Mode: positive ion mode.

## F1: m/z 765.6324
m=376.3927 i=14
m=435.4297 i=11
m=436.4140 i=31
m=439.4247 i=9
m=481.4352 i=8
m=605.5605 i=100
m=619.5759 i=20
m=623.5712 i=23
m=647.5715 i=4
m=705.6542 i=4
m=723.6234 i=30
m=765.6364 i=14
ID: Neutral losses: C2H2O to 723.6234, C6H10O4 to 619.5759. No confident formula. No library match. RT = 997 s

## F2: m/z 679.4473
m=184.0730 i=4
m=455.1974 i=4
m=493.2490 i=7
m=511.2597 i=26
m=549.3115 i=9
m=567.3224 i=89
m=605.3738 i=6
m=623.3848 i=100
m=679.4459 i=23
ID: Neutral losses: C4H8 to 623.3848. Formula candidates: C42H64O5P+, score 0.23; C32H63N4O11+, score 0.10. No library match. RT = 948 s

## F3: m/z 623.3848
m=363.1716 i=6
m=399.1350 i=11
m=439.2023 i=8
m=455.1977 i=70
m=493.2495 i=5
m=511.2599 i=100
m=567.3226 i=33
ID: Neutral losses: C4H8 to 567.3226. Formula candidates: C38H56O5P+, score 0.19. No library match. RT = 972 s

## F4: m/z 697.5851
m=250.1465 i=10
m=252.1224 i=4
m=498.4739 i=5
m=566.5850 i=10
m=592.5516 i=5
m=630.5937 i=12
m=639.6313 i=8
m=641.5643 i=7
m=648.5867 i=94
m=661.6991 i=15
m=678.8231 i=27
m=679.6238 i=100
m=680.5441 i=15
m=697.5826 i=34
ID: Reads as inorganic or metal-containing ion. Estimated probability 0.65. RT = 946 s

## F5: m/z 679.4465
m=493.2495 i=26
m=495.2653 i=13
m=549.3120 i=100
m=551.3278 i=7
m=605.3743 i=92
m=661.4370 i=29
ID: Neutral losses: H2O to 661.4370. Formula candidates: C42H64O5P+, score 0.45; C32H63N4O11+, score 0.13. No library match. RT = 985 s

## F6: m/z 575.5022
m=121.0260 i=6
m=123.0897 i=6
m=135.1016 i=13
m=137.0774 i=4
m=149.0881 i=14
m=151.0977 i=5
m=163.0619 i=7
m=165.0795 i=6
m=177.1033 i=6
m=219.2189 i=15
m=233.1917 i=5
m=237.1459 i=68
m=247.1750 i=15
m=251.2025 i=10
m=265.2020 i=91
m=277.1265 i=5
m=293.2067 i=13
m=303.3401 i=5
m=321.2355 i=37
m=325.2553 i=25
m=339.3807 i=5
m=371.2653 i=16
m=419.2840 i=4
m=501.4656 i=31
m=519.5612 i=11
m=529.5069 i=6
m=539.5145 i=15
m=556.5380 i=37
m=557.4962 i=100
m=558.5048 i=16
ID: Ion formula probably C37H67O4+. RT = 956 s

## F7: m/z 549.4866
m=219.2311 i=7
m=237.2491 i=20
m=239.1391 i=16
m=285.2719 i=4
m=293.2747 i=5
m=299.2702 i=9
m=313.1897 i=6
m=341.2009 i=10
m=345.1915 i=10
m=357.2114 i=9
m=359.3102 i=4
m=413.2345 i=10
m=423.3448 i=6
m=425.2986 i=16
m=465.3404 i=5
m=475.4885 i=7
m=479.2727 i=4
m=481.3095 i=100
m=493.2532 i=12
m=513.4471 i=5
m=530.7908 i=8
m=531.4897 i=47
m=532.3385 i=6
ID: Ion formula C35H65O4+; adduct and structure open. A better scan would help confirm this. Much of the strong signal is not assigned to this ion. RT = 952 s

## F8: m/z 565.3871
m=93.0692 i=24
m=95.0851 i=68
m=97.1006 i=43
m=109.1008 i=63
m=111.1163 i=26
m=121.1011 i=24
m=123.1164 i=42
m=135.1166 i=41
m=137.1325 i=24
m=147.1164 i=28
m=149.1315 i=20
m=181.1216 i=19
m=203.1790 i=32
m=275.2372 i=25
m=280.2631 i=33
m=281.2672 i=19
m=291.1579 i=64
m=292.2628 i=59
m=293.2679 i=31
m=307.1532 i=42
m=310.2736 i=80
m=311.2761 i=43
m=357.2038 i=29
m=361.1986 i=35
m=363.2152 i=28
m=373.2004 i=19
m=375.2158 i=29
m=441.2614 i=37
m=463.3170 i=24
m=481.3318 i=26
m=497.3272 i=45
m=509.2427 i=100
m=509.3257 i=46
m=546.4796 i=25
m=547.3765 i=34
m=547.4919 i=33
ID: C36H53O5+; most likely C36H52O5 as [M+H]+. No structure assigned. Estimated probability 0.78. RT = 969 s.
Peak formulas, by exact mass: 93.0692 C7H9+; 95.0851 C7H11+; 97.1006 C7H13+; 109.1008 C8H13+; 111.1163 C8H15+; 121.1011 C9H13+; 123.1164 C9H15+; 135.1166 C10H15+; 137.1325 C10H17+; 147.1164 C11H15+; 149.1315 C11H17+; 181.1216 C11H17O2+; 203.1790 C15H23+; 275.2372 C19H31O+; 291.1579 C17H23O4+; 307.1532 C17H23O5+; 357.2038 C22H29O4+; 361.1986 C21H29O5+; 363.2152 C21H31O5+; 373.2004 C22H29O5+; 375.2158 C22H31O5+; 441.2614 C27H37O5+; 481.3318 C31H45O4+ (loss of C5H8O); 509.3257 C32H45O5+ (loss of C4H8); 547.3765 C36H51O4+ (loss of H2O)

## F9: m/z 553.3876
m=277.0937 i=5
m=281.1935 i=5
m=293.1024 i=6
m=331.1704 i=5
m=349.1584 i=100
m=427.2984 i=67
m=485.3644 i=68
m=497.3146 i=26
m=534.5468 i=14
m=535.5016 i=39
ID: Ion formula probably C35H53O5+. A better scan would help confirm this. Much of the strong signal is not assigned to this ion. RT = 960 s

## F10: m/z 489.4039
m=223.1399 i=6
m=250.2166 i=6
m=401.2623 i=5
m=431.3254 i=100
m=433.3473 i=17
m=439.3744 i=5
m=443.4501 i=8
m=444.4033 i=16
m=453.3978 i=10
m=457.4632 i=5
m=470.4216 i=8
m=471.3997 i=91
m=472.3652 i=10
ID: Ion formula probably C30H53N2O3+. RT = 979 s

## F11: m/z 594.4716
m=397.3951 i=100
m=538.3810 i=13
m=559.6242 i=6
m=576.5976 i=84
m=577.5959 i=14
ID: Ion formula probably C35H64NO6+. A better scan would help confirm this. RT = 953 s

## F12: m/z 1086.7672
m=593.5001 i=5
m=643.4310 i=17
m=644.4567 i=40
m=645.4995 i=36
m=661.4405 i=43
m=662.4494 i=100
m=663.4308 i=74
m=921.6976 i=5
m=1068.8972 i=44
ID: Ion formula probably C70H104NO8+. This ion alone may not settle the call. RT = 954 s

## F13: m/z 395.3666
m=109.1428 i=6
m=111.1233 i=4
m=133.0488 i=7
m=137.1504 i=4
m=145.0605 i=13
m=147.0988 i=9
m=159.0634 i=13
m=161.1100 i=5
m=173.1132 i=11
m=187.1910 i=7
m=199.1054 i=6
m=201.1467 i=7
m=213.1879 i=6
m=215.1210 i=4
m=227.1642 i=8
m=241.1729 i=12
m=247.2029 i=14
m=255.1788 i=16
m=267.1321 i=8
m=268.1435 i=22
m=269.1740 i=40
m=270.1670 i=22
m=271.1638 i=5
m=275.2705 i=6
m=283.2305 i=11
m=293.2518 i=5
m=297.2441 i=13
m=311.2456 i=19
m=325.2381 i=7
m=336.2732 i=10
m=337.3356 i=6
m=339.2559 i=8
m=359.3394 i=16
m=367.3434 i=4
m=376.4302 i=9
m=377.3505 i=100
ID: Ion formula probably C29H47+. A better scan would help confirm this. Much of the strong signal is not assigned to this ion. RT = 999 s

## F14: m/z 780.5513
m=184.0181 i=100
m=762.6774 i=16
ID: Ion formula probably C44H79NO8P+. Much of the strong signal is not assigned to this ion. RT = 995 s

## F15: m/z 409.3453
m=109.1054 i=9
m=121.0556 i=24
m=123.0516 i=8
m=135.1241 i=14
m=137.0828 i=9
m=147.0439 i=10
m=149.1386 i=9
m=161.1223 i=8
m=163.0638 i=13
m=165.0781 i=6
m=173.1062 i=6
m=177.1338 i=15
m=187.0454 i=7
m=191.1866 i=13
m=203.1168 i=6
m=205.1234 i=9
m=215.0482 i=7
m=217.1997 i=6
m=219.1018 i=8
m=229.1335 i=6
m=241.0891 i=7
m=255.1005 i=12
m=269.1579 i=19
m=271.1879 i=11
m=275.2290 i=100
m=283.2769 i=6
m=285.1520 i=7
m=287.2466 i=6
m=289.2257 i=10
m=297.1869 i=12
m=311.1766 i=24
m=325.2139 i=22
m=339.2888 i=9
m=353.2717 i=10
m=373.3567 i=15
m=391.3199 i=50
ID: Ion formula C29H45O+; adduct and structure open. A better scan would help confirm this. Much of the strong signal is not assigned to this ion. RT = 985 s

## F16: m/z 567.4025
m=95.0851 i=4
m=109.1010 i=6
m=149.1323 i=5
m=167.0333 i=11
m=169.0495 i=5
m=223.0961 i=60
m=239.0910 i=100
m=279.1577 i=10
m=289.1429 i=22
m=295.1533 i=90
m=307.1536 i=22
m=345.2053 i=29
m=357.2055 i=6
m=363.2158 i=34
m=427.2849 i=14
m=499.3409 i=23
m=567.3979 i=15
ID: Tentatively Furoadhyperforin B, CCC(C)C(=O)C12C(=O)C3=C(OC(C(C)(C)O)C3)C(CC=C(C)C)(CC(CC=C(C)C)C1(C)CCC=C(C)C)C2=O or a related isomer (C36H54O5, [M+H]+). Likely class: Prenol lipids. Estimated probability 0.52. RT = 988 s.
Peak formulas, by exact mass: 95.0851 C7H11+; 109.1010 C8H13+; 149.1323 C11H17+; 167.0333 C8H7O4+; 169.0495 C8H9O4+; 223.0961 C12H15O4+; 239.0910 C12H15O5+; 279.1577 C16H23O4+; 289.1429 C17H21O4+; 295.1533 C16H23O5+; 307.1536 C17H23O5+; 345.2053 C21H29O4+; 357.2055 C22H29O4+; 363.2158 C21H31O5+; 427.2849 C27H39O4+; 499.3409 C31H47O5+ (loss of C5H8); 567.3979 precursor

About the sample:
Source given for the study: soil microbial community
MS platform: LTQ Orbitrap Velos Pro
Method: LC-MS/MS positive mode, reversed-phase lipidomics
Treatment: rewetting with water to 19% gravimetric water
Time: 90 min after wet-up
Material: arid grassland soil
Title: Influence of drought and wet-up on the soil lipidome (PNNL Soils SFA)
Tags: soil lipidomics, drought, wet-up
